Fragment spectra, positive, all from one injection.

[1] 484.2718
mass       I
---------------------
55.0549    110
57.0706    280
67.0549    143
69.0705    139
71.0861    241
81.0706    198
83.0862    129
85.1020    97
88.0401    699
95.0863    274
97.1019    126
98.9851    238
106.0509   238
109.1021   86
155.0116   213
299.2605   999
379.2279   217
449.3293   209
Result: A weak lead: LPS 15:0, C21H42NO9P, [M+H]+. A better scan would help confirm this. RT = 7.6 min.
Assigned peaks: 55.0549 C4H7+; 57.0706 C4H9+; 67.0549 C5H7+; 69.0705 C5H9+; 71.0861 C5H11+; 81.0706 C6H9+; 83.0862 C6H11+; 85.1020 C6H13+; 88.0401 C3H6NO2+; 95.0863 C7H11+; 97.1019 C7H13+; 98.9851 H4O4P+; 106.0509 C3H8NO3+; 109.1021 C8H13+; 155.0116 C3H8O5P+; 299.2605 C18H35O3+; 379.2279 C18H36O6P+

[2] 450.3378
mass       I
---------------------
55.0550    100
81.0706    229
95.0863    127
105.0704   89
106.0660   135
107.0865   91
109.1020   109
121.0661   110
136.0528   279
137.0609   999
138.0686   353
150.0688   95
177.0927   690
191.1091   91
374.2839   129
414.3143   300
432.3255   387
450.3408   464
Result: Best ion formula, uncertain: C23H49NO5P+. Another ion of the same compound would help confirm this. RT = 7.6 min.
Assigned peaks: 55.0550 C4H7+; 81.0706 C6H9+; 95.0863 C7H11+; 105.0704 C8H9+; 106.0660 C7H8N+; 107.0865 C8H11+; 109.1020 C8H13+; 121.0661 C8H9O+; 137.0609 C8H9O2+; 177.0927 C11H13O2+; 191.1091 C12H15O2+; 374.2839 C20H41NO3P+ (C3H8O2 lost); 414.3143 C23H45NO3P+ (2 H2O lost); 432.3255 C23H47NO4P+ (H2O lost); 450.3408 C23H49NO5P+ precursor

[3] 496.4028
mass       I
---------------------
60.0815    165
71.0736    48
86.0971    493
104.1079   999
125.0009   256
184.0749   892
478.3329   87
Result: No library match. No confident formula. Low-mass fragments fit 104.1079 C5H14NO+, 86.0971 C5H12N+, 60.0815 C3H10N+. Possible markers: 104.1079 (choline). RT = 7.7 min

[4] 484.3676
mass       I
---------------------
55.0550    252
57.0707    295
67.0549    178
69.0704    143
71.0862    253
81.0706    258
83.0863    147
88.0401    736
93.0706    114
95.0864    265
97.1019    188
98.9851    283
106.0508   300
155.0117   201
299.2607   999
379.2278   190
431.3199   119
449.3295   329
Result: Best ion formula, uncertain: C27H50NO6+. A better scan would help confirm this. RT = 7.7 min.
Assigned peaks: 55.0550 C4H7+; 57.0707 C4H9+; 67.0549 C5H7+; 69.0704 C5H9+; 71.0862 C5H11+; 81.0706 C6H9+; 83.0863 C6H11+; 88.0401 C3H6NO2+; 93.0706 C7H9+; 95.0864 C7H11+; 97.1019 C7H13+; 106.0508 C3H8NO3+; 299.2607 C18H35O3+; 431.3199 C27H43O4+ (2 H2O + NH3 lost); 449.3295 C27H45O5+ (H2O + NH3 lost)

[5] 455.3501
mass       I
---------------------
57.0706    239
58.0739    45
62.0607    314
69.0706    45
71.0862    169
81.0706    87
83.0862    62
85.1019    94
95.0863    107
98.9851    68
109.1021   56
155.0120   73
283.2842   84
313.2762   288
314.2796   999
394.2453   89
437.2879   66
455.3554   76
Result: Best ion formula, uncertain: C30H47O3+. A better scan would help confirm this. RT = 7.7 min

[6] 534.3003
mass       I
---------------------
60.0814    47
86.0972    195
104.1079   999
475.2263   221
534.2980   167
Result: Likely the lipid LPC 16:0 (C24H50NO7P, [M+K]+). RT = 7.7 min.
Assigned peaks: 60.0814 C3H10N+; 86.0972 C5H12N+; 104.1079 C5H14NO+; 475.2263 C21H41KO7P+ (C3H9N lost); 534.2980 C24H50KNO7P+ precursor

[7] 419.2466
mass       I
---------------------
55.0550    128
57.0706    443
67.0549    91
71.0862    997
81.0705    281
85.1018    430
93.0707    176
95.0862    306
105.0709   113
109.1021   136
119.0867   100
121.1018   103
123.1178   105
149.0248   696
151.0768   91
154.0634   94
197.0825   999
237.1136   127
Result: Best ion formula, uncertain: C24H35O6+. RT = 7.7 min.
Assigned peaks: 55.0550 C4H7+; 57.0706 C4H9+; 67.0549 C5H7+; 71.0862 C5H11+; 81.0705 C6H9+; 85.1018 C6H13+; 93.0707 C7H9+; 95.0862 C7H11+; 105.0709 C8H9+; 109.1021 C8H13+; 119.0867 C9H11+; 121.1018 C9H13+; 123.1178 C9H15+; 149.0248 C8H5O3+; 151.0768 C9H11O2+; 197.0825 C10H13O4+; 237.1136 C13H17O4+

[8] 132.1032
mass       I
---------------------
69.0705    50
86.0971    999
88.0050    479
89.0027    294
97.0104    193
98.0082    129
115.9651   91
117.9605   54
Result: The ion is C6H14NO2+. A better scan would help confirm this. Some main peaks are unassigned, so the spectrum may be mixed. RT = 7.7 min

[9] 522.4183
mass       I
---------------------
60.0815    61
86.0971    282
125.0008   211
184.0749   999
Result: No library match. No confident formula. Low-mass fragments fit 86.0971 C5H12N+, 60.0815 C3H10N+. RT = 7.7 min

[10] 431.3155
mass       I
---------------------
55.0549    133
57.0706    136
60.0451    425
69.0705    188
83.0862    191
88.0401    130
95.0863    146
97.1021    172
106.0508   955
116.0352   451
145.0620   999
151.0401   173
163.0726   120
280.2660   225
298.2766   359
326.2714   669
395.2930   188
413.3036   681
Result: Best ion formula, uncertain: C22H43N2O6+. A better scan would help confirm this. RT = 7.7 min.
Assigned peaks: 55.0549 C4H7+; 57.0706 C4H9+; 60.0451 C2H6NO+; 69.0705 C5H9+; 83.0862 C6H11+; 88.0401 C3H6NO2+; 95.0863 C7H11+; 97.1021 C7H13+; 106.0508 C3H8NO3+; 116.0352 C4H6NO3+; 145.0620 C5H9N2O3+; 151.0401 C8H7O3+; 163.0726 C5H11N2O4+; 280.2660 C18H34NO+; 298.2766 C18H36NO2+; 326.2714 C19H36NO3+; 395.2930 C22H39N2O4+ (2 H2O lost); 413.3036 C22H41N2O5+ (H2O lost)

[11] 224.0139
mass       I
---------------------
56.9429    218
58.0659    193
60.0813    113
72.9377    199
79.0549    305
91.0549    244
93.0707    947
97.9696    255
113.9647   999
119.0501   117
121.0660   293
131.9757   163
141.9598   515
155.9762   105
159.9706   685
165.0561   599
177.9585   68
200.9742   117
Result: Likely inorganic or metal-containing ion. RT = 7.7 min

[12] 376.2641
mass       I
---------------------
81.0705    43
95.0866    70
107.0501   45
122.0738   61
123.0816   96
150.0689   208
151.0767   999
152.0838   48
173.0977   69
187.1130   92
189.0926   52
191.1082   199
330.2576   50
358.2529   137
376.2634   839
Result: Ion C21H34N3O3+, likely [M+H]+ of C21H33N3O3; structure open. RT = 7.8 min.
Assigned peaks: 81.0705 C6H9+; 95.0866 C7H11+; 107.0501 C7H7O+; 123.0816 C8H11O+; 151.0767 C9H11O2+; 152.0838 C7H10N3O+; 173.0977 C12H13O+; 187.1130 C13H15O+; 189.0926 C12H13O2+; 191.1082 C12H15O2+; 330.2576 C20H32N3O+ (CH2O2 lost); 358.2529 C21H32N3O2+ (H2O lost); 376.2634 C21H34N3O3+ precursor

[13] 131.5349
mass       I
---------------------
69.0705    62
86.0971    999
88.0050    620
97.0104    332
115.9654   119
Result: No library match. No confident formula. RT = 7.8 min

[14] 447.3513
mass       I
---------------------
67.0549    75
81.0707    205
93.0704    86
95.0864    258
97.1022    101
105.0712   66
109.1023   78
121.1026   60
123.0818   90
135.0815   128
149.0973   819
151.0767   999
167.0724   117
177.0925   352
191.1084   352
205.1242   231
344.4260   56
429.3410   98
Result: Tentatively 13'-Carboxy-gamma-tocopherol, Cc1c(O)cc2c(c1C)OC(C)(CCCC(C)CCCC(C)CCCC(C)C(=O)O)CC2 or a related isomer (C28H46O4, [M+H]+). Likely class: Prenol lipids. RT = 7.8 min.
Assigned peaks: 67.0549 C5H7+; 81.0707 C6H9+; 93.0704 C7H9+; 95.0864 C7H11+; 97.1022 C7H13+; 105.0712 C8H9+; 109.1023 C8H13+; 121.1026 C9H13+; 123.0818 C8H11O+; 135.0815 C9H11O+; 149.0973 C10H13O+; 151.0767 C9H11O2+; 167.0724 C9H11O3+; 177.0925 C11H13O2+; 191.1084 C12H15O2+; 205.1242 C13H17O2+; 429.3410 C28H45O3+ (H2O lost)
Possible structures for C28H46O4 [M+H]+ (probability): 0.57 13'-Carboxy-gamma-tocopherol, Cc1c(O)cc2c(c1C)OC(C)(CCCC(C)CCCC(C)CCCC(C)C(=O)O)CC2; 0.07 CC1=C(C)C(=O)C(CCC(C)CCCC(C)CCCC(C)CCCC(C)C(=O)O)=CC1=O; 0.03 COc1cc(C)c2c(c1)CCC(C)(CCCC(C)CCCC(C)CCCC(C)C(=O)O)O2; 0.33 not listed

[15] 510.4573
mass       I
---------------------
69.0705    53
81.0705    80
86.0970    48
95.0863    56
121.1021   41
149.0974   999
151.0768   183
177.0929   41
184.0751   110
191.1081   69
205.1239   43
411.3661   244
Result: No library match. Tentative formulas, best first: C31H60NO4+, score 0.34. Low-mass fragments fit 69.0705 C5H9+. RT = 7.8 min

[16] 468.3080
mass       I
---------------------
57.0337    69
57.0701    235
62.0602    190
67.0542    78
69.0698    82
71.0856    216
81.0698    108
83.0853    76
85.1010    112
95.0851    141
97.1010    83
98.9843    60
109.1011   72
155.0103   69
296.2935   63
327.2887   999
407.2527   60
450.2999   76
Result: The ion is C22H47NO7P+. A better scan would help confirm this. RT = 7.9 min.
Assigned peaks: 57.0337 C3H5O+; 57.0701 C4H9+; 62.0602 C2H8NO+; 67.0542 C5H7+; 69.0698 C5H9+; 71.0856 C5H11+; 81.0698 C6H9+; 83.0853 C6H11+; 85.1010 C6H13+; 95.0851 C7H11+; 97.1010 C7H13+; 98.9843 H4O4P+; 109.1011 C8H13+; 155.0103 C3H8O5P+; 296.2935 C19H38NO+; 327.2887 C20H39O3+; 450.2999 C22H45NO6P+ (H2O lost)

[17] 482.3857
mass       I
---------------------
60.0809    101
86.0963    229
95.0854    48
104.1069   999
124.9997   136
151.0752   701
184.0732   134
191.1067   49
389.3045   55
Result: The ion is C28H52NO5+. A better scan would help confirm this. RT = 7.9 min.
Assigned peaks: 95.0854 C7H11+; 151.0752 C9H11O2+; 191.1067 C12H15O2+; 389.3045 C25H41O3+ (C3H11NO2 lost)

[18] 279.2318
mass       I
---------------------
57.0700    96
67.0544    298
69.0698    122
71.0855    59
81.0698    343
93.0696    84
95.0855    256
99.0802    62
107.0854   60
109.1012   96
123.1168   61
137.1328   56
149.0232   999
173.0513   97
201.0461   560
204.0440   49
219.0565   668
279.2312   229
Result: The ion is C18H31O2+. RT = 7.9 min

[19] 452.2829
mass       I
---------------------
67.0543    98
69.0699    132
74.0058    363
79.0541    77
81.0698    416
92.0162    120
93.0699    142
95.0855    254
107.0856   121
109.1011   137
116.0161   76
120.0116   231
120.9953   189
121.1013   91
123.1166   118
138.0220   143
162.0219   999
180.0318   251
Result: [M+H]+ of C25H41NO4S; best candidate, uncertain: CC(=O)NC(CS(=O)CC=C(C)CCC=C(C)CCC=C(C)CCC=C(C)C)C(=O)O. RT = 7.9 min.
Assigned peaks: 67.0543 C5H7+; 69.0699 C5H9+; 74.0058 C2H4NS+; 79.0541 C6H7+; 81.0698 C6H9+; 92.0162 C2H6NOS+; 93.0699 C7H9+; 95.0855 C7H11+; 107.0856 C8H11+; 109.1011 C8H13+; 116.0161 C4H6NOS+; 120.0116 C3H6NO2S+; 120.9953 C3H5O3S+; 121.1013 C9H13+; 123.1166 C9H15+; 138.0220 C3H8NO3S+; 162.0219 C5H8NO3S+
Possible structures for C25H41NO4S [M+H]+ (probability): 0.53 CC(=O)NC(CS(=O)CC=C(C)CCC=C(C)CCC=C(C)CCC=C(C)C)C(=O)O; 0.47 not listed

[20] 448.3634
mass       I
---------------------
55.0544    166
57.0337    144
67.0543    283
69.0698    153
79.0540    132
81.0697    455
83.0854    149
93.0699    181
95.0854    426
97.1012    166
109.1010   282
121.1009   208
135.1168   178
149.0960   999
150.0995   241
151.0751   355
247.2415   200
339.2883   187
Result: Tentatively Diglyceryl monooleate, CCCCCCCCC=CCCCCCCCC(=O)OCC(O)COCC(O)CO or a related isomer (C24H46O6, [M+NH4]+). Likely class: Glycerolipids. RT = 8.0 min.
Assigned peaks: 55.0544 C4H7+; 57.0337 C3H5O+; 67.0543 C5H7+; 69.0698 C5H9+; 79.0540 C6H7+; 81.0697 C6H9+; 83.0854 C6H11+; 93.0699 C7H9+; 95.0854 C7H11+; 97.1012 C7H13+; 109.1010 C8H13+; 121.1009 C9H13+; 135.1168 C10H15+; 149.0960 C10H13O+; 151.0751 C9H11O2+; 339.2883 C21H39O3+
Possible structures for C24H46O6 [M+NH4]+ (probability): 0.28 Diglyceryl monooleate, CCCCCCCCC=CCCCCCCCC(=O)OCC(O)COCC(O)CO; 0.09 [2-(2,3-dihydroxypropoxy)-3-hydroxypropyl] octadec-9-enoate, CCCCCCCCC=CCCCCCCCC(=O)OCC(CO)OCC(O)CO; 0.06 CCCCCCCCC=CCCCCCCCC(=O)OC(CO)COCC(O)CO; 0.57 not listed

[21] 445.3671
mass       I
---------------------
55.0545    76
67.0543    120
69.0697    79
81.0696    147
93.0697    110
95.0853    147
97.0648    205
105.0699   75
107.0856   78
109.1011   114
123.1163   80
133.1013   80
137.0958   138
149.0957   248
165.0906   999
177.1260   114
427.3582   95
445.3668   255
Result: Best ion formula, uncertain: C29H49O3+. RT = 8.0 min.
Assigned peaks: 55.0545 C4H7+; 67.0543 C5H7+; 69.0697 C5H9+; 81.0696 C6H9+; 93.0697 C7H9+; 95.0853 C7H11+; 97.0648 C6H9O+; 105.0699 C8H9+; 107.0856 C8H11+; 109.1011 C8H13+; 123.1163 C9H15+; 133.1013 C10H13+; 137.0958 C9H13O+; 149.0957 C10H13O+; 165.0906 C10H13O2+; 427.3582 C29H47O2+ (H2O lost); 445.3668 C29H49O3+ precursor

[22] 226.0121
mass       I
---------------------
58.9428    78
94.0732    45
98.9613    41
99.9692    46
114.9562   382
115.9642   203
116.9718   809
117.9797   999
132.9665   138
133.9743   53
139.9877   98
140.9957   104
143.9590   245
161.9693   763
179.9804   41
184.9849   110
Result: Likely inorganic or metal-containing ion. RT = 8.0 min

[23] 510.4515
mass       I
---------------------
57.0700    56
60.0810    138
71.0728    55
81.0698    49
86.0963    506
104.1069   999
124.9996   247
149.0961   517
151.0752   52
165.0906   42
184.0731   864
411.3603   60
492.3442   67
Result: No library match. No confident formula. Low-mass fragments fit 104.1069 C5H14NO+, 86.0963 C5H12N+, 60.0810 C3H10N+, 57.0700 C4H9+. Possible markers: 104.1069 (choline). RT = 8.0 min

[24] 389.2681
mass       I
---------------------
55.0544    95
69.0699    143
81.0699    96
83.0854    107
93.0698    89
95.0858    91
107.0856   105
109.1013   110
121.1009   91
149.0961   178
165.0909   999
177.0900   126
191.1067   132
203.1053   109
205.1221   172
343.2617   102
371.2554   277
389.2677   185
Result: Ion C24H37O4+, likely [M+H]+ of C24H36O4; structure open. Likely class: Prenol lipids. RT = 8.0 min.
Assigned peaks: 55.0544 C4H7+; 69.0699 C5H9+; 81.0699 C6H9+; 83.0854 C6H11+; 93.0698 C7H9+; 95.0858 C7H11+; 107.0856 C8H11+; 109.1013 C8H13+; 121.1009 C9H13+; 149.0961 C10H13O+; 165.0909 C10H13O2+; 191.1067 C12H15O2+; 205.1221 C13H17O2+; 343.2617 C23H35O2+ (CH2O2 lost); 389.2677 C24H37O4+ precursor
Possible structures for C24H36O4 [M+H]+ (probability): 0.15 CC(=CCCC(C)CCCC1(C)CCc2c(C)c(O)c(C)c(C)c2O1)C(=O)O (in silico); 0.85 not listed

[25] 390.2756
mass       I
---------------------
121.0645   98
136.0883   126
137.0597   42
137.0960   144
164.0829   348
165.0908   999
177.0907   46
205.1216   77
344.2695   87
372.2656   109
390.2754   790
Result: Ion C24H37O4+, likely [M+H]+ of C24H36O4; structure open. What was isolated is the M+1 isotope of that ion. RT = 8.0 min

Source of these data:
Species: Mus musculus
MS platform: Q Exactive
Study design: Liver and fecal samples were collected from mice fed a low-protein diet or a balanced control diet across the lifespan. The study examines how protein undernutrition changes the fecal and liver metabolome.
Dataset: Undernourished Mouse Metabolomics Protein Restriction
